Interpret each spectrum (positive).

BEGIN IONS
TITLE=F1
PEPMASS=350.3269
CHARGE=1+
57.0705 47 C4H9+
71.0859 33
85.1015 32
89.0599 747
90.0632 34
95.0856 23
107.0704 36
133.0862 130
151.0968 999 C6H15O4+
152.1001 65
END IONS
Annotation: Tentatively 2-[2-(2-tridecoxyethoxy)ethoxy]ethanol, CCCCCCCCCCCCCOCCOCCOCCO or a related isomer (C19H40O4, [M+NH4]+). Likely class: Organooxygen compounds. (p = 0.50). Eluted at 6.2 min.
Chance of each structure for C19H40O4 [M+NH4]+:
0.50 2-[2-(2-tridecoxyethoxy)ethoxy]ethanol, CCCCCCCCCCCCCOCCOCCOCCO
0.09 2-[2-(2-tridecan-2-yloxyethoxy)ethoxy]ethanol, CCCCCCCCCCCC(C)OCCOCCOCCO
0.41 other

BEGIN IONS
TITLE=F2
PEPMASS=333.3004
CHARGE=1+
57.0704 546 C4H9+
71.0859 464 C5H11+
85.1014 255 C6H13+
89.0599 903
128.9537 263
133.0860 165
149.0600 999
150.0633 936
151.0968 481 C6H15O4+
167.9938 271
END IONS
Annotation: Ion formula probably C19H41O4+. This scan alone may not settle the call. (p = 0.79). Eluted at 6.1 min.

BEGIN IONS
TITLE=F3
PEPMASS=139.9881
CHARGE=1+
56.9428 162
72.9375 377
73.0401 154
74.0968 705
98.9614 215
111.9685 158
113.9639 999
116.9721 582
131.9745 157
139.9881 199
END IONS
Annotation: Reads as inorganic or metal-containing ion. This scan alone may not settle the call. (p = 0.78). Eluted at 6.1 min.

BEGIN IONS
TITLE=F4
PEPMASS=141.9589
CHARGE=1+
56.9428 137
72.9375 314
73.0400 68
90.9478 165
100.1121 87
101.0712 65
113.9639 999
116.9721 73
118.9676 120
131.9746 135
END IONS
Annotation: Reads as iron adduct ion (FeC3H4NO2+). (p = 0.97). Eluted at 6.1 min.

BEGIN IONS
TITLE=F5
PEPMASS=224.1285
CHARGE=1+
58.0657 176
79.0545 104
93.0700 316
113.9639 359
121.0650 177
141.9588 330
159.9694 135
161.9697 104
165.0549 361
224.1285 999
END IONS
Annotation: Composition C12H18NO3+; not identified further. Eluted at 6.1 min.

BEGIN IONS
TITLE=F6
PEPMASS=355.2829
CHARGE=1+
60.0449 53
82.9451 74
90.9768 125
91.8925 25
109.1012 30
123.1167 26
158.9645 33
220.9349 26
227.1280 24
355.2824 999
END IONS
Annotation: Ion formula probably C19H40NaO4+. Another ion of the same compound would help confirm this. Eluted at 6.2 min.

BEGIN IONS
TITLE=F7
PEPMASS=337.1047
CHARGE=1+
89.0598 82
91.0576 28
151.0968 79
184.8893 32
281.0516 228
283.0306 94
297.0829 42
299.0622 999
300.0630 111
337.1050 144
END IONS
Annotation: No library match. Formula: undetermined. Fragments with one fitting formula: 151.0968 C6H15O4+, 89.0598 C4H9O2+. Eluted at 6.3 min.

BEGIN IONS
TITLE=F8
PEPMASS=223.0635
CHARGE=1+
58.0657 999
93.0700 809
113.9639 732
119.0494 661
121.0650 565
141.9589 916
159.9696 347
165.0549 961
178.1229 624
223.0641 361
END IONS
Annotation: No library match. Formula: undetermined. Fragments with one fitting formula: 121.0650 C8H9O+, 93.0700 C7H9+, 58.0657 C3H8N+. Eluted at 6.3 min.

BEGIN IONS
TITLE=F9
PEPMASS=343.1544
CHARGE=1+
80.9481 57
89.0598 28
90.9767 23
91.8921 26
105.0336 665 C7H5O+
106.0370 33
133.0857 25
163.0756 999 C10H11O2+
164.0790 103
END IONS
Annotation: Likely Di(propylene glycol) dibenzoate, CC(COCC(C)OC(=O)c1ccccc1)OC(=O)c1ccccc1 or a close isomer (C20H22O5, [M+H]+). This scan alone may not settle the call. (p = 0.77). Eluted at 6.1 min.
Chance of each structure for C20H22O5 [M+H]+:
0.29 Di(propylene glycol) dibenzoate, CC(COCC(C)OC(=O)c1ccccc1)OC(=O)c1ccccc1
0.16 1-(1-benzoyloxypropoxy)propyl benzoate, CCC(OC(=O)c1ccccc1)OC(CC)OC(=O)c1ccccc1
0.08 2-(2-benzoyloxypropoxy)propyl benzoate, CC(COC(=O)c1ccccc1)OCC(C)OC(=O)c1ccccc1
0.06 2-(1-benzoyloxypropan-2-yloxy)propyl benzoate, CC(COC(=O)c1ccccc1)OC(C)COC(=O)c1ccccc1
0.06 3-(3-benzoyloxypropoxy)propyl benzoate, O=C(OCCCOCCCOC(=O)c1ccccc1)c1ccccc1
0.35 other

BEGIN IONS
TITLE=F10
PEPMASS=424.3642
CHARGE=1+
57.0704 73 C4H9+
89.0599 999
90.9767 190
133.0861 736
134.0897 52
195.1231 103 C8H19O5+
239.1493 468 C10H23O6+
348.4107 54
365.1932 52
393.8382 56
END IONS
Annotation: Likely Laureth-5, CCCCCCCCCCCCOCCOCCOCCOCCOCCO or a close isomer (C22H46O6, [M+NH4]+). Likely class: Organooxygen compounds. (p = 0.76). Eluted at 6.2 min.
Chance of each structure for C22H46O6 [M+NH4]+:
0.48 Laureth-5, CCCCCCCCCCCCOCCOCCOCCOCCOCCO
0.17 CCCCCCCCCCC(C)OCCOCCOCCOCCOCCO
0.09 CCCCCCCCCC(CC)OCCOCCOCCOCCOCCO
0.04 CCCCCCCC(CCCC)OCCOCCOCCOCCOCCO
0.22 other

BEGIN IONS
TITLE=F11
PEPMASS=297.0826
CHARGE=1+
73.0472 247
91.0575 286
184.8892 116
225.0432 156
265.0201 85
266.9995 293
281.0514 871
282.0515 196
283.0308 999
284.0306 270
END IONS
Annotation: Reads as iron adduct ion (FeC10H25O4S+). (p = 0.68). Eluted at 6.3 min.

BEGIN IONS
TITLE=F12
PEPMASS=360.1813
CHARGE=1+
105.0337 430 C7H5O+
106.0369 24
163.0756 999 C10H11O2+
164.0790 108
END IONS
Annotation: Tentatively Di(propylene glycol) dibenzoate, CC(COCC(C)OC(=O)c1ccccc1)OC(=O)c1ccccc1 (C20H22O5, [M+NH4]+). Likely class: Benzene and substituted derivatives. (p = 0.63). Eluted at 6.2 min.
Chance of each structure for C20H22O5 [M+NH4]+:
0.63 Di(propylene glycol) dibenzoate, CC(COCC(C)OC(=O)c1ccccc1)OC(=O)c1ccccc1
0.14 2-(2-benzoyloxypropoxy)propyl benzoate, CC(COC(=O)c1ccccc1)OCC(C)OC(=O)c1ccccc1
0.06 2-(1-benzoyloxypropan-2-yloxy)propyl benzoate, CC(COC(=O)c1ccccc1)OC(C)COC(=O)c1ccccc1
0.04 3-(3-benzoyloxypropoxy)propyl benzoate, O=C(OCCCOCCCOC(=O)c1ccccc1)c1ccccc1
0.13 other

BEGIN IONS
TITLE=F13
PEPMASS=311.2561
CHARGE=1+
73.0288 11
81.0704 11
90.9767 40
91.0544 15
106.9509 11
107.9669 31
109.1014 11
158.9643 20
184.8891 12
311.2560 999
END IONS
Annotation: Composition C17H36NaO3+; not identified further. Another ion of the same compound would help confirm this. Eluted at 6.2 min.

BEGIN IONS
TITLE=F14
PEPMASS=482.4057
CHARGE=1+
57.0704 21
64.9778 22
89.0598 999
90.0631 27
133.0861 547
134.0896 39
177.1123 129
239.1493 23
283.1754 386 C12H27O7+
284.1792 54
END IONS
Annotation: Ion C25H56NO7+, likely [M+NH4]+ of C25H52O7; structure open. Likely class: Organooxygen compounds. (p = 0.88). Eluted at 6.1 min.
Chance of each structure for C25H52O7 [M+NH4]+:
0.27 CCCCCCCCCCCCCOCCOCCOCCOCCOCCOCCO
0.08 CCCCCCCCCCCC(C)OCCOCCOCCOCCOCCOCCO (in silico)
0.65 other

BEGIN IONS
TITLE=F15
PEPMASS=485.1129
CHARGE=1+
53.9012 38
91.0574 37 C4H11S+
224.0644 38
225.0605 111 C9H9F3N2Na+
227.0392 69 C11H6F2N2Na+
227.0578 39 C14H8N2Na+
301.0597 79
302.0593 53 C17H10FNNaO2+
303.0545 54 C16H9FN2NaO2+
485.1130 999 precursor
END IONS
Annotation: Ion formula probably C23H21F3N2NaO3S+. Another ion of the same compound would help confirm this. (p = 0.77). Eluted at 6.3 min.

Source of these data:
Mass spectrometer: Q Exactive
Method: C18 positive mode DDA Q Exactive
Run type: blank
Dataset: Maternal Infant Mouse Antibiotics
Tags: antibiotics, milk
Repository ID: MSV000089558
